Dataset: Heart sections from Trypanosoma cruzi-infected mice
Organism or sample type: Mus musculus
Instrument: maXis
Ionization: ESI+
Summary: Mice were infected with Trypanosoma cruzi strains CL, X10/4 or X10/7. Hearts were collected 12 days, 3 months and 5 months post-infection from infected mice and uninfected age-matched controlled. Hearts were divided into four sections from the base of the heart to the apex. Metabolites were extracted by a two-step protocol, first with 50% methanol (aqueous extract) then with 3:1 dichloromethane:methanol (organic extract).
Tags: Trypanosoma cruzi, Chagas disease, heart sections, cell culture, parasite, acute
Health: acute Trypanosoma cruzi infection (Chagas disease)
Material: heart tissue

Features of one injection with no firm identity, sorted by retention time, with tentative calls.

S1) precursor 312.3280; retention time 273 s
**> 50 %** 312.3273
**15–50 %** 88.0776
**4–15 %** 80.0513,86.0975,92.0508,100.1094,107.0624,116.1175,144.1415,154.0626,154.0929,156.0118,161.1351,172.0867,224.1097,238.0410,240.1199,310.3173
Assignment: Best ion formula, uncertain: C20H42NO+. A better scan would help confirm this.

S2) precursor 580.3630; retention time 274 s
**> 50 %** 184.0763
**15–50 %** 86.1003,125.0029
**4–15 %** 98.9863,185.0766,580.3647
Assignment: Likely formula C28H54NO9P ([M+H]+, ion C28H55NO9P+). Class: Glycerophospholipids.

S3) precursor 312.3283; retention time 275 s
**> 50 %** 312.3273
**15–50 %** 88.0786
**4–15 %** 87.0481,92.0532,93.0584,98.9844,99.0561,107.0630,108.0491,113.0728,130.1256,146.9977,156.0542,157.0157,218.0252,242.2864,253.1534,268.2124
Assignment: Best ion formula, uncertain: C20H42NO+. A better scan would help confirm this.

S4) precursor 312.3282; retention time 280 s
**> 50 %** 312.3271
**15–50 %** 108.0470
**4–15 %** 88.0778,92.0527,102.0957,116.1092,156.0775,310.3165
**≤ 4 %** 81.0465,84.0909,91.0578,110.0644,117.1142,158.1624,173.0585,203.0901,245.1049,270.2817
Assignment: Best ion formula, uncertain: C20H42NO+. A better scan would help confirm this.

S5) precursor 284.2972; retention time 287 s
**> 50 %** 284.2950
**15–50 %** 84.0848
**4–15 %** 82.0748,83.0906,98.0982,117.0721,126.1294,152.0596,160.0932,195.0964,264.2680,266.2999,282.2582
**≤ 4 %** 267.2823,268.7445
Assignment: Ion formula C18H38NO+; adduct and structure open. A better scan would help confirm this.

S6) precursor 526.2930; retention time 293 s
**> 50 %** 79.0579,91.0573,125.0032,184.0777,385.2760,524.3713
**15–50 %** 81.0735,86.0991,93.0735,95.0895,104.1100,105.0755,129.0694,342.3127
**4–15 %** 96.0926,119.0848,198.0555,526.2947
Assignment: Ion formula C27H45NO7P+; adduct and structure open. A better scan would help confirm this. Much of the strong signal is not assigned to this ion.

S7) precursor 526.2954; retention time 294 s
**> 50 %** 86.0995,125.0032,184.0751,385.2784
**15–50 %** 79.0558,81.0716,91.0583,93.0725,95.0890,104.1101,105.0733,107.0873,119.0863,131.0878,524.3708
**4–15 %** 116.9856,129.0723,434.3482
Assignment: Ion formula C27H45NO7P+; adduct and structure open. A better scan would help confirm this. Much of the strong signal is not assigned to this ion.

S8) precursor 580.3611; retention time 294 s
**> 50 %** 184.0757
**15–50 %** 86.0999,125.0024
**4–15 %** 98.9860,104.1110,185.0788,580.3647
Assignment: Likely formula C28H54NO9P ([M+H]+, ion C28H55NO9P+). Class: Glycerophospholipids.

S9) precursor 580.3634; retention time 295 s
**> 50 %** 184.0765
**15–50 %** 86.0994,125.0021
**4–15 %** 81.0728,98.9849 [H4O4P+],185.0784
Assignment: Likely formula C28H54NO9P ([M+H]+, ion C28H55NO9P+). Class: Glycerophospholipids.

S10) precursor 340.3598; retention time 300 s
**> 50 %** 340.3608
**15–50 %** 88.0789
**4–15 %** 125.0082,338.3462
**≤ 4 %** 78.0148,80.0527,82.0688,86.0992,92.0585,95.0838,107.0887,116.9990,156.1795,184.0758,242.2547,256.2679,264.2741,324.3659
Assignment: Ion formula C22H46NO+; adduct and structure open. A better scan would help confirm this.

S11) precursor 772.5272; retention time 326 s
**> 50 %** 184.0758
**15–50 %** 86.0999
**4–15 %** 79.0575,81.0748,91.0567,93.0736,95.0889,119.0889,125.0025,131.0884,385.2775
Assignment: Best ion formula, uncertain: C45H75NO7P+. Another ion of the same compound would help confirm this.

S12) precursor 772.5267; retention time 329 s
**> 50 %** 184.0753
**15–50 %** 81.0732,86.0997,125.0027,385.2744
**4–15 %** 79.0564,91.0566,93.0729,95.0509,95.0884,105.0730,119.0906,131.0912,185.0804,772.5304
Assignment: Best ion formula, uncertain: C45H75NO7P+. Another ion of the same compound would help confirm this.

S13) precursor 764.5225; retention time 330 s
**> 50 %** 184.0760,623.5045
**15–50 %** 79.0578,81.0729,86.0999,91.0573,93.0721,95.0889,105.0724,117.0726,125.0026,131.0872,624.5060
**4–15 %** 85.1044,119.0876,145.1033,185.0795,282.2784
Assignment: Ion formula C43H75NO8P+; adduct and structure open. A better scan would help confirm this. Much of the strong signal is not assigned to this ion.

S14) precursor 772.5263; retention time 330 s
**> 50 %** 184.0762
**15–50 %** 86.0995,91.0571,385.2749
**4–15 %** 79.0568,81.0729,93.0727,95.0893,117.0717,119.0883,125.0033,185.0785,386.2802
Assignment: Best ion formula, uncertain: C45H75NO7P+. Another ion of the same compound would help confirm this.

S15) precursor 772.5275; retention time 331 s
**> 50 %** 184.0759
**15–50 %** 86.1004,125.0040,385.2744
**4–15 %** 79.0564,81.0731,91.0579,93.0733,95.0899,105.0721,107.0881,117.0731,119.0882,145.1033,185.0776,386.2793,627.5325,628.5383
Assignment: Best ion formula, uncertain: C45H75NO7P+. Another ion of the same compound would help confirm this.

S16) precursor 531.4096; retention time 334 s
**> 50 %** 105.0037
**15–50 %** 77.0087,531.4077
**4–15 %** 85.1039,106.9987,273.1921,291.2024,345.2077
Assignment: Ion formula C30H59O5S+; adduct and structure open. A better scan would help confirm this. Much of the strong signal is not assigned to this ion.

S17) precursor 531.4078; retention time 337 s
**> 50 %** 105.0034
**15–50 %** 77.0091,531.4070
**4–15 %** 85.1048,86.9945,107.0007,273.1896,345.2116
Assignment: Ion formula C30H59O5S+; adduct and structure open. A better scan would help confirm this. Much of the strong signal is not assigned to this ion.

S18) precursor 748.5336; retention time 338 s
**> 50 %** 184.0766
**15–50 %** 79.0574,81.0730,86.0992,91.0567,95.0888,125.0035,385.2773,605.5506 [C39H73O4+]
**4–15 %** 82.0762,83.0877,93.0738,131.0899,155.0130,185.0797,308.2994,386.2833,607.5006
Assignment: Probably PE O-38:7, C43H74NO7P, as [M+H]+.

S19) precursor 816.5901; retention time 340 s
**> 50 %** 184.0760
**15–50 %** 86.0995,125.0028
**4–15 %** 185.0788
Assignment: Best ion formula, uncertain: C46H84NNaO7P+. Class: Glycerophospholipids.

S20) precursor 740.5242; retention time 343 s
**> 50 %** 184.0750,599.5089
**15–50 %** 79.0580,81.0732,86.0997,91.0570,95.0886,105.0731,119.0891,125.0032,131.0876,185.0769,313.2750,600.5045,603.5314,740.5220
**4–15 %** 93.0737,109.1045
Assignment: Ion formula C41H75NO8P+; adduct and structure open.

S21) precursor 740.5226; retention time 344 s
**> 50 %** 95.0886,184.0759,313.2768,599.5034 [C39H67O4+]
**15–50 %** 79.0570,81.0734,85.1033,86.1004,91.0573,93.0730,125.0017,282.2795 [C18H36NO+],600.5009 [C38H66NO4+],603.5489
**4–15 %** 83.0870 [C6H11+],97.1033,105.0730,109.1051
Assignment: Ion formula C41H75NO8P+; adduct and structure open. Class: Glycerophospholipids. A better scan would help confirm this.

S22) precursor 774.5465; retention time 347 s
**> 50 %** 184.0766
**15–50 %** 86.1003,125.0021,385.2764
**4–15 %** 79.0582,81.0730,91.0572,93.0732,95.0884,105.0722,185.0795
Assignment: Ion formula C45H77NO7P+; adduct and structure open. Class: Glycerophospholipids. A better scan would help confirm this.

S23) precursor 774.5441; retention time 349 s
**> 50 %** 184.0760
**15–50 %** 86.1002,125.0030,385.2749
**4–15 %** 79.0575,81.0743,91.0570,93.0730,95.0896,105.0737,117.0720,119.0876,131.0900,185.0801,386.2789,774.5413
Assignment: Ion formula C45H77NO7P+; adduct and structure open. Class: Glycerophospholipids. A better scan would help confirm this.

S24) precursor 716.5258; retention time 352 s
**> 50 %** 184.0764
**15–50 %** 81.0722,86.0981,95.0896,125.0027,575.5023 [C37H67O4+]
**4–15 %** 79.0571,83.0885,109.1058,185.0772,282.2806 [C18H36NO+],576.5114 [C33H71NO4P+],716.5210 [C39H75NO8P+ (precursor)]
Assignment: Ion formula C39H75NO8P+; adduct and structure open. Class: Glycerophospholipids. A better scan would help confirm this.

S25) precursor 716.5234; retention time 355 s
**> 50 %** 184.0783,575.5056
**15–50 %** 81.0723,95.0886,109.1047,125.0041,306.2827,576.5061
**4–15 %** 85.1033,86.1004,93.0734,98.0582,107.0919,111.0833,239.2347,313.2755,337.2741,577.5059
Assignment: Ion formula C39H75NO8P+; adduct and structure open. A better scan would help confirm this. Much of the strong signal is not assigned to this ion.
